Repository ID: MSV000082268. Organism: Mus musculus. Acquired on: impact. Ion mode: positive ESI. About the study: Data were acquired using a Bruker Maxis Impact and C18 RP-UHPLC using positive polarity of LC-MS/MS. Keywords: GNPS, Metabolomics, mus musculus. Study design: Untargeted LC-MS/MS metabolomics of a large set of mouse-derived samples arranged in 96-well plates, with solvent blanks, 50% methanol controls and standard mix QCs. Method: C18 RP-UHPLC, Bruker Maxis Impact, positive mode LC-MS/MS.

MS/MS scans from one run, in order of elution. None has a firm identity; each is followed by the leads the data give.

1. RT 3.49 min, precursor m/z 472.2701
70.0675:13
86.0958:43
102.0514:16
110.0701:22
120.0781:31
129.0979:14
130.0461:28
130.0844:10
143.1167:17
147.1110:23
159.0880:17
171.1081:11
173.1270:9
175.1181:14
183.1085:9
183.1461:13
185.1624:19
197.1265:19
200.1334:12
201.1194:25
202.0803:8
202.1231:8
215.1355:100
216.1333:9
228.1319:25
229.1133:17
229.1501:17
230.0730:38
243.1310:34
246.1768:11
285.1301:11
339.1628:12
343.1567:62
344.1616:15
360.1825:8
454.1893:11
By mass alone: 147.1110 C6H15N2O2+, 86.0958 C5H12N+. No confident formula. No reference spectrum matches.

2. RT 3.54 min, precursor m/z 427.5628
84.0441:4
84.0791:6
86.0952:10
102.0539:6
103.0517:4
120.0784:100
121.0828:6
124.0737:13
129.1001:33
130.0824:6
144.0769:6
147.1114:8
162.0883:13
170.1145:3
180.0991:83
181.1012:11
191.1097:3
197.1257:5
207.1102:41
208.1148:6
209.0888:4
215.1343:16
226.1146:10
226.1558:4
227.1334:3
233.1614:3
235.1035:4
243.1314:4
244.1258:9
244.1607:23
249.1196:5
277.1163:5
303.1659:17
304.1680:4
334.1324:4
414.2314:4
By mass alone: 102.0539 C4H8NO2+, 86.0952 C5H12N+, 84.0791 C5H10N+. No confident formula. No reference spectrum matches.

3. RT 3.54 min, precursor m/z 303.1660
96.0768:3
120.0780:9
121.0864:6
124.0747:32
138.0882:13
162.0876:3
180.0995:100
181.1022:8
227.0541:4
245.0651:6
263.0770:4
Best ion formula, uncertain: C17H23N2O3+. This scan alone may not settle the call.
Annotated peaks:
  180.0995 C10H14NO2+
  124.0747 C7H10NO+
  121.0864 C5H13O3+

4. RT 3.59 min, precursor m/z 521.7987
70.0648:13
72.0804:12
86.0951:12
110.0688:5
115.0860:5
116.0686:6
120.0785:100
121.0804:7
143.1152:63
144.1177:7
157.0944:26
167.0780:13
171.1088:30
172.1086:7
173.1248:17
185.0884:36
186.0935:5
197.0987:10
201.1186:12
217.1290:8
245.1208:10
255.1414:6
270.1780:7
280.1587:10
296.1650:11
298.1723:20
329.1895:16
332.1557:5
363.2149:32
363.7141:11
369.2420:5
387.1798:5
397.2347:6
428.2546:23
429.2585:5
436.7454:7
By mass alone: 116.0686 C5H10NO2+, 115.0860 C5H11N2O+, 86.0951 C5H12N+, 72.0804 C4H10N+, 70.0648 C4H8N+. No confident formula. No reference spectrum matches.

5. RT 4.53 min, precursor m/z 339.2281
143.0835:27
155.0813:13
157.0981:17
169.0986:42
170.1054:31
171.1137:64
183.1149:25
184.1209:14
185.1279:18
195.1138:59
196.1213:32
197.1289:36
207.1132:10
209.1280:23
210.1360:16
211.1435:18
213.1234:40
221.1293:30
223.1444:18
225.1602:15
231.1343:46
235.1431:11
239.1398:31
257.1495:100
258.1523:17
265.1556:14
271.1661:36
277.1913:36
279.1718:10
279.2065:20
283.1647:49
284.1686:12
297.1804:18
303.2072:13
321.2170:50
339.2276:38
Best ion formula, uncertain: C23H31O2+.
Annotated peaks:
  339.2276 C23H31O2+ precursor
  321.2170 C23H29O+ loss of H2O
  303.2072 C23H27+ loss of 2 H2O
  297.1804 C20H25O2+ loss of C3H6
  283.1647 C19H23O2+ loss of C4H8
  279.2065 C21H27+ loss of C2H4O2
  279.1718 C20H23O+ loss of C3H8O
  277.1913 C21H25+ loss of C2H6O2
  271.1661 C18H23O2+ loss of C5H8
  265.1556 C19H21O+ loss of C4H10O
  257.1495 C17H21O2+ loss of C6H10
  239.1398 C17H19O+
  231.1343 C15H19O2+
  225.1602 C17H21+
  221.1293 C17H17+
  195.1138 C15H15+
  183.1149 C14H15+
  169.0986 C13H13+
  143.0835 C11H11+

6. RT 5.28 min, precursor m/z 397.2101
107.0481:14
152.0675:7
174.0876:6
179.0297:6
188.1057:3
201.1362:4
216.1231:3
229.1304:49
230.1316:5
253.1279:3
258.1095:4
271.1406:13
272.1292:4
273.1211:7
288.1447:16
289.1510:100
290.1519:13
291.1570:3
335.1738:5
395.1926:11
Best ion formula, uncertain: C23H29N2O4+.
Annotated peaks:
  335.1738 C21H23N2O2+ loss of C2H6O2
  289.1510 C16H21N2O3+
  273.1211 C15H17N2O3+
  272.1292 C16H18NO3+
  271.1406 C16H19N2O2+
  229.1304 C14H17N2O+
  201.1362 C13H17N2+
  107.0481 C7H7O+

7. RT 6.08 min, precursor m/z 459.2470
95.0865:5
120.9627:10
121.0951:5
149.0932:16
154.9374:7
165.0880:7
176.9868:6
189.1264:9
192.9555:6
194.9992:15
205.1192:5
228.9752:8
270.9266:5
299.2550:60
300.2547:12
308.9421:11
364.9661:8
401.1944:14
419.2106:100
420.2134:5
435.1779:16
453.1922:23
By mass alone: 121.0951 C4H13N2O2+, 95.0865 C7H11+. Candidate ion formulas, none certain: C21H41NaO7P+ 0.18. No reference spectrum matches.

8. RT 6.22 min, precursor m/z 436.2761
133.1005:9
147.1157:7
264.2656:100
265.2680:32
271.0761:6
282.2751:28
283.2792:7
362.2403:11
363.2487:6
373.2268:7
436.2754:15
Best ion formula, uncertain: C21H43NO6P+.
Annotated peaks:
  436.2754 C21H43NO6P+ precursor
  362.2403 C18H37NO4P+ loss of C3H6O2
  282.2751 C18H36NO+
  264.2656 C18H34N+
  147.1157 C11H15+
  133.1005 C10H13+
